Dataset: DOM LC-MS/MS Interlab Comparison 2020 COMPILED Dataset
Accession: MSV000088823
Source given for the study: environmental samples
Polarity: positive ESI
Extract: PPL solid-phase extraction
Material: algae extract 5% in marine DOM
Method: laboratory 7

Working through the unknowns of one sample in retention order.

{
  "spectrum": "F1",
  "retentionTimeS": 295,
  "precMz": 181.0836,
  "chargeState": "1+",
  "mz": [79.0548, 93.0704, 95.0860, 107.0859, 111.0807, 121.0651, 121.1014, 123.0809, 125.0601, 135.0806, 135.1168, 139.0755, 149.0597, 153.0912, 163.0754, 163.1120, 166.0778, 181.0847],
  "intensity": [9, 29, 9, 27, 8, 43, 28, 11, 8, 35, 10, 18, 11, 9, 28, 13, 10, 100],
  "assignment": ["C6H7+ (C2H7NaO3 lost)", "C7H9+ (CH5NaO3 lost)", "C7H11+ (CH3NaO3 lost)", "C8H11+ (H3NaO3 lost)", "C7H11O+ (CH3NaO2 lost)", "C8H9O+ (H5NaO2 lost)", "", "C8H11O+ (H3NaO2 lost)", "C7H9O2+ (CH5NaO lost)", "", "", "C8H11O2+ (H3NaO lost)", "", "", "", "", "", "C8H14NaO3+ (precursor)"]
}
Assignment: Ion formula probably C8H14NaO3+. Confidence 0.87.

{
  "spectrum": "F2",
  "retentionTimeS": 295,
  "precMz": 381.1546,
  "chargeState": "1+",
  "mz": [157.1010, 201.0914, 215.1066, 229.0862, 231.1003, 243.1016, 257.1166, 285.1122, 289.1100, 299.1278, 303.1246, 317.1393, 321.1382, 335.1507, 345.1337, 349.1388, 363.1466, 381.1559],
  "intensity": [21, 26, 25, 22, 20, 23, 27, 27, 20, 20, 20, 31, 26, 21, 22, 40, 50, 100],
  "assignment": ["C12H13+", "C13H13O2+ (C6H12O6 lost)", "C14H15O2+ (C5H10O6 lost)", "C14H13O3+ (C5H12O5 lost)", "", "C15H15O3+ (C4H10O5 lost)", "", "C17H17O4+ (C2H8O4 lost)", "", "C18H19O4+ (CH6O4 lost)", "C17H19O5+ (C2H6O3 lost)", "C18H21O5+ (CH2O2 + H2O lost)", "", "C18H23O6+ (CH2O2 lost)", "C19H21O6+ (2 H2O lost)", "", "", "C19H25O8+ (precursor)"]
}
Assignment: Likely formula C19H24O8 ([M+H]+, ion C19H25O8+). Confidence 0.94.

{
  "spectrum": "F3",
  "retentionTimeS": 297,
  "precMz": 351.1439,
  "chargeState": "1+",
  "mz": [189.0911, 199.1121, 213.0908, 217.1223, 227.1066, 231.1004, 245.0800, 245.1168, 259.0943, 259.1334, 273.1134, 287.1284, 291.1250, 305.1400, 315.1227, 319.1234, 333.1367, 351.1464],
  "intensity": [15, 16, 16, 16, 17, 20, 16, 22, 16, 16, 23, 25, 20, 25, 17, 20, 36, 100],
  "assignment": ["C12H13O2+ (C6H10O5 lost)", "C14H15O+ (C4H8O6 lost)", "C14H13O2+ (C4H10O5 lost)", "C14H17O2+ (C4H6O5 lost)", "C15H15O2+ (C3H8O5 lost)", "", "", "", "", "C16H19O3+ (C2H4O4 lost)", "C16H17O4+ (C2H6O3 lost)", "C17H19O4+ (CH2O2 + H2O lost)", "", "C17H21O5+ (CH2O2 lost)", "", "", "", "C18H23O7+ (precursor)"]
}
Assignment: Likely formula C18H22O7 ([M+H]+, ion C18H23O7+). Confidence 0.95.

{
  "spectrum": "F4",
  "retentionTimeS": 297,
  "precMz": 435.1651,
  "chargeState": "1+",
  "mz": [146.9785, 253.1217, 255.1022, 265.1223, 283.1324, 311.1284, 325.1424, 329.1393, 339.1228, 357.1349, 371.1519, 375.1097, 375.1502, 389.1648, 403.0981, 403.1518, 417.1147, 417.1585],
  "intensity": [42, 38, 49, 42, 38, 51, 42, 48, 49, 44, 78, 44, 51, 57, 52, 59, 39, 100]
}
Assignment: Ion formula probably C22H27O9+.

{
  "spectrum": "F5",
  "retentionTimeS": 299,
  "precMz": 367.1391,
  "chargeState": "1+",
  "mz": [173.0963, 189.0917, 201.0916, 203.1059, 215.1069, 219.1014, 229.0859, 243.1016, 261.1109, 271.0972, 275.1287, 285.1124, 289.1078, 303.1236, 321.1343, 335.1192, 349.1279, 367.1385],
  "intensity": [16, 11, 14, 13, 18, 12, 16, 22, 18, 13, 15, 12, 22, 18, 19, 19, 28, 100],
  "assignment": ["C12H13O+ (C6H10O7 lost)", "C12H13O2+ (C6H10O6 lost)", "C13H13O2+ (C5H10O6 lost)", "", "C14H15O2+ (C4H8O6 lost)", "C13H15O3+ (C5H8O5 lost)", "C14H13O3+ (C4H10O5 lost)", "C15H15O3+ (C3H8O5 lost)", "", "C16H15O4+ (C2H8O4 lost)", "C16H19O4+ (C2H4O4 lost)", "C17H17O4+ (CH6O4 lost)", "C16H17O5+ (C2H6O3 lost)", "C17H19O5+ (CH2O2 + H2O lost)", "C17H21O6+ (CH2O2 lost)", "", "", "C18H23O8+ (precursor)"]
}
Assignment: Likely formula C18H22O8 ([M+H]+, ion C18H23O8+). Confidence 0.90.

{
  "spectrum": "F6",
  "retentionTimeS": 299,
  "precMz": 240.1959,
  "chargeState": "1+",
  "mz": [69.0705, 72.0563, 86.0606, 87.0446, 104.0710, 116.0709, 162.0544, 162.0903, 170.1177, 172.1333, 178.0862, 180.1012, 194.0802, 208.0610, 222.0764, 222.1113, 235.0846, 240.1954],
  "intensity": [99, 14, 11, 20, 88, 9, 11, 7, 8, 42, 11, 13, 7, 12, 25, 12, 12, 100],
  "assignment": ["C5H9+ (C9H17NO2 lost)", "", "C4H8NO+ (C10H18O lost)", "C4H7O2+ (C10H19N lost)", "C4H10NO2+ (C10H16 lost)", "C5H10NO2+ (C9H16 lost)", "", "", "C9H16NO2+ (C5H10 lost)", "C9H18NO2+ (C5H8 lost)", "", "", "", "", "", "", "", "C14H26NO2+ (precursor)"]
}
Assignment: Likely formula C14H25NO2 ([M+H]+, ion C14H26NO2+). Confidence 0.83.

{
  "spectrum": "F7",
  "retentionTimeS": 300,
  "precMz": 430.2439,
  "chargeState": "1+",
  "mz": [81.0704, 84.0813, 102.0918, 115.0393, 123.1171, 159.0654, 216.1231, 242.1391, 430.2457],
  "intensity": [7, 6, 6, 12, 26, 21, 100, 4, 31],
  "assignment": ["C6H9+", "C5H10N+", "C5H12NO+", "C5H7O3+", "C9H15+", "C7H11O4+", "C10H18NO4+", "C12H20NO4+ (C9H16O4 lost)", "C21H36NO8+ (precursor)"]
}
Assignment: Tentatively COC(=O)CCC(=O)OCCN1C(C)(C)CC(OC(=O)CCC(=O)OC)CC1(C)C (C21H35NO8, [M+H]+). Likely class: Carboxylic acids and derivatives. Confidence 0.66.
Structure candidates for C21H35NO8 [M+H]+, most likely first: COC(=O)CCC(=O)OCCN1C(C)(C)CC(OC(=O)CCC(=O)OC)CC1(C)C (66%); not listed (34%)

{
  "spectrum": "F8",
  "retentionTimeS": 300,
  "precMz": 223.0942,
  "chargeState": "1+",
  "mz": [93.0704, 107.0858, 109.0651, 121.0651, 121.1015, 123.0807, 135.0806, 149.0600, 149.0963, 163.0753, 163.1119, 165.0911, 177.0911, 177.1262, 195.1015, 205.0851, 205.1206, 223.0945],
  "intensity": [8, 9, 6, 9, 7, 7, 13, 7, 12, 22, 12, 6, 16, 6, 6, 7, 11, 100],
  "assignment": ["C7H9+ (C3H7NaO4 lost)", "C8H11+ (C2H5NaO4 lost)", "C7H9O+ (C3H7NaO3 lost)", "C8H9O+ (C2H7NaO3 lost)", "C9H13+ (CH3NaO4 lost)", "C8H11O+ (C2H5NaO3 lost)", "C9H11O+ (CH5NaO3 lost)", "C9H9O2+ (CH7NaO2 lost)", "C10H13O+ (H3NaO3 lost)", "C10H11O2+ (H5NaO2 lost)", "", "C10H13O2+ (H3NaO2 lost)", "", "", "", "C10H14NaO3+ (H2O lost)", "", "C10H16NaO4+ (precursor)"]
}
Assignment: Likely formula C10H16O4 ([M+Na]+, ion C10H16NaO4+). Confidence 0.87.
Structure candidates for C10H16O4 [M+Na]+, most likely first: Camphoric acid, CC1(C(=O)O)CCC(C(=O)O)C1(C)C (10%); not listed (90%)

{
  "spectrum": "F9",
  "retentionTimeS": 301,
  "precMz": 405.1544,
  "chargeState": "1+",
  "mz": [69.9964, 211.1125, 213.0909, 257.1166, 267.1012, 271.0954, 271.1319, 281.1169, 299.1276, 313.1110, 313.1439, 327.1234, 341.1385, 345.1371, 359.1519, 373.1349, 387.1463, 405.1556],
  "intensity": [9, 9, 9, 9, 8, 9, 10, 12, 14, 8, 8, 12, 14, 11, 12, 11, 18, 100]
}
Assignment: The ion is C21H25O8+.

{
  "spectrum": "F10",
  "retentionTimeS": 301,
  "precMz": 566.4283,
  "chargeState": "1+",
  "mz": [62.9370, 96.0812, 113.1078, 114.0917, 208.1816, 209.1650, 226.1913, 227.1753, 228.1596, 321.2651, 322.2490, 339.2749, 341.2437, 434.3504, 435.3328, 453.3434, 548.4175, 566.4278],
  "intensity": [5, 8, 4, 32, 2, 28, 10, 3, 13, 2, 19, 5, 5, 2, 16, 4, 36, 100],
  "assignment": ["", "C6H10N+", "C6H13N2+", "C6H12NO+", "C12H22N3+", "C12H21N2O+", "C12H24N3O+", "C12H23N2O2+", "C12H22NO3+", "", "C18H32N3O2+", "", "C18H33N2O4+", "C24H44N5O2+ (C6H12O3 lost)", "", "", "C30H54N5O4+ (H2O lost)", "C30H56N5O5+ (precursor)"]
}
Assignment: Tentatively O=C1CCCCCNC(=O)CCCCCNC(=O)CCCCCNC(=O)CCCCCNC(=O)CCCCCN1 (C30H55N5O5, [M+H]+). Confidence 0.58.
Structure candidates for C30H55N5O5 [M+H]+, most likely first: O=C1CCCCCNC(=O)CCCCCNC(=O)CCCCCNC(=O)CCCCCNC(=O)CCCCCN1 (58%); not listed (42%)

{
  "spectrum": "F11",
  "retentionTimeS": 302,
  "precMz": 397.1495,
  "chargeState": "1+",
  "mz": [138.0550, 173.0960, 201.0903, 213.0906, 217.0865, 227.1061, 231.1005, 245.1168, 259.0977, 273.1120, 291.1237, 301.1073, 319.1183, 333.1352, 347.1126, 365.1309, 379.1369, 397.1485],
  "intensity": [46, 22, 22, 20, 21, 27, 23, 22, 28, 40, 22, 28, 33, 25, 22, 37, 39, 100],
  "assignment": ["", "C12H13O+", "", "", "C13H13O3+ (C6H12O6 lost)", "", "", "", "C15H15O4+ (C4H10O5 lost)", "", "C16H19O5+ (C3H6O4 lost)", "C17H17O5+ (C2H8O4 lost)", "C17H19O6+ (C2H6O3 lost)", "C18H21O6+ (CH2O2 + H2O lost)", "C18H19O7+ (CH6O2 lost)", "", "", "C19H25O9+ (precursor)"]
}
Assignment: Likely formula C19H24O9 ([M+H]+, ion C19H25O9+). Confidence 0.94.

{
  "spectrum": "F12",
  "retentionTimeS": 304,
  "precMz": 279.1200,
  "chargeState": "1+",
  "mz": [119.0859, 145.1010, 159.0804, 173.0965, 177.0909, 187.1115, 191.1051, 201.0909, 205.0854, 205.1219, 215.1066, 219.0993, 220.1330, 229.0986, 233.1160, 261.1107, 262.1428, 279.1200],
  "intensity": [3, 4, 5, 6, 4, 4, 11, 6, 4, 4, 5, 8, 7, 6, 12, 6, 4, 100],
  "assignment": ["C9H11+ (C4H9NaO5 lost)", "C11H13+ (C2H7NaO5 lost)", "C11H11O+ (C2H9NaO4 lost)", "C12H13O+ (CH7NaO4 lost)", "C11H13O2+ (C2H7NaO3 lost)", "C13H15O+ (H5NaO4 lost)", "C10H16NaO2+ (C3H4O3 lost)", "C13H13O2+ (H7NaO3 lost)", "", "", "", "C11H16NaO3+ (C2H4O2 lost)", "", "", "C12H18NaO3+ (CH2O2 lost)", "C13H18NaO4+ (H2O lost)", "", "C13H20NaO5+ (precursor)"]
}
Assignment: Ion formula probably C13H20NaO5+. This ion alone may not settle the call. Confidence 0.90.

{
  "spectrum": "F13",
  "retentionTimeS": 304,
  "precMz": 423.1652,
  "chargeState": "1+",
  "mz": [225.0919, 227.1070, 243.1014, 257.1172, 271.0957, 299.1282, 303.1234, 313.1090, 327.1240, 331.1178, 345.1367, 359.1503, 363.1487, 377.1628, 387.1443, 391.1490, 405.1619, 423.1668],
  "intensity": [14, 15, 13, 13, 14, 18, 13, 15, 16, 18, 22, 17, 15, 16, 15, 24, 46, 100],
  "assignment": ["C15H13O2+ (C6H14O7 lost)", "C15H15O2+ (C6H12O7 lost)", "C15H15O3+ (C6H12O6 lost)", "C16H17O3+ (C5H10O6 lost)", "", "C18H19O4+ (C3H8O5 lost)", "C17H19O5+ (C4H8O4 lost)", "C18H17O5+ (C3H10O4 lost)", "C19H19O5+ (C2H8O4 lost)", "C18H19O6+ (C3H8O3 lost)", "", "C20H23O6+ (CH2O2 + H2O lost)", "", "", "C21H23O7+ (2 H2O lost)", "", "", "C21H27O9+ (precursor)"]
}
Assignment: Likely formula C21H26O9 ([M+H]+, ion C21H27O9+). Confidence 0.91.

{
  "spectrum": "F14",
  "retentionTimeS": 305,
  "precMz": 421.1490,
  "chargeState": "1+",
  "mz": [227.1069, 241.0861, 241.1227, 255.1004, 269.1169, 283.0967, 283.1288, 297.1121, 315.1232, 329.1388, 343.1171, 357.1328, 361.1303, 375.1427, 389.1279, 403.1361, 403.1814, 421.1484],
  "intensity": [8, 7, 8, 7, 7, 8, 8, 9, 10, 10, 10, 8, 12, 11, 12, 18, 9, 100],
  "assignment": ["C15H15O2+ (C6H10O7 lost)", "C15H13O3+ (C6H12O6 lost)", "C16H17O2+ (C5H8O7 lost)", "", "", "C17H15O4+ (C4H10O5 lost)", "", "C18H17O4+ (C3H8O5 lost)", "C18H19O5+ (C3H6O4 lost)", "C19H21O5+ (C2H4O4 lost)", "", "", "C19H21O7+ (C2H4O2 lost)", "", "", "", "", "C21H25O9+ (precursor)"]
}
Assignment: The ion is C21H25O9+. Confidence 0.90.

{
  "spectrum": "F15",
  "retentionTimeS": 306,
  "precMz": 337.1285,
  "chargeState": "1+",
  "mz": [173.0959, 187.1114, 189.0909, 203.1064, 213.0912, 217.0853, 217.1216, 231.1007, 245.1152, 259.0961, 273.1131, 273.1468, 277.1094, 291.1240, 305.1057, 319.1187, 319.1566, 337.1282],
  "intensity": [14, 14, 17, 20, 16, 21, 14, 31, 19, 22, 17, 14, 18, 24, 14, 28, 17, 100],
  "assignment": ["C12H13O+ (C5H8O6 lost)", "C13H15O+ (C4H6O6 lost)", "C12H13O2+ (C5H8O5 lost)", "C13H15O2+ (C4H6O5 lost)", "C14H13O2+ (C3H8O5 lost)", "", "", "", "", "", "C16H17O4+ (CH2O2 + H2O lost)", "", "", "C16H19O5+ (CH2O2 lost)", "", "C17H19O6+ (H2O lost)", "", "C17H21O7+ (precursor)"]
}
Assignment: The ion is C17H21O7+. Confidence 0.99.
